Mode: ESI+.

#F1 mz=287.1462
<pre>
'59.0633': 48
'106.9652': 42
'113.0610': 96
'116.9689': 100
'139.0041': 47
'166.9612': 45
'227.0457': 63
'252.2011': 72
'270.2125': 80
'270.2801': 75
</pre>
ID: Unassigned. Elutes at 17.4 min.

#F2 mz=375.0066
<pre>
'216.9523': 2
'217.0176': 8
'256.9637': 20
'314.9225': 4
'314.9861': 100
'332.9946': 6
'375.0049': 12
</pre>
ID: Likely inorganic or metal-containing ion. (p = 0.80). Elutes at 17.8 min.

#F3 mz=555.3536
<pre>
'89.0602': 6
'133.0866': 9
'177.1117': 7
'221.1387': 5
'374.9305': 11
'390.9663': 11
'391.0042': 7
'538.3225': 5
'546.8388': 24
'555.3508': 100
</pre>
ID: Low-mass fragments fit 133.0866 C6H13O3+, 89.0602 C4H9O2+. Elutes at 18.0 min.

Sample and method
Organism: Mus musculus
Study design: Male mice of three strains (BKS, BL6, BTBR) with wild-type or db/+ or ob/+ genotypes were fed a control diet or a 54% lard high-fat diet for about 32 weeks. Lipidomics of sciatic nerve was used to find lipid changes linked to diet-induced peripheral neuropathy.
Genotype: db/+ heterozygote
Treatment: high-fat diet (54% kcal lard)
Strain: BL6 (C57BL/6J)
Time: 36 weeks of age
Method: QTOF positive mode
Material: sciatic nerve
Project: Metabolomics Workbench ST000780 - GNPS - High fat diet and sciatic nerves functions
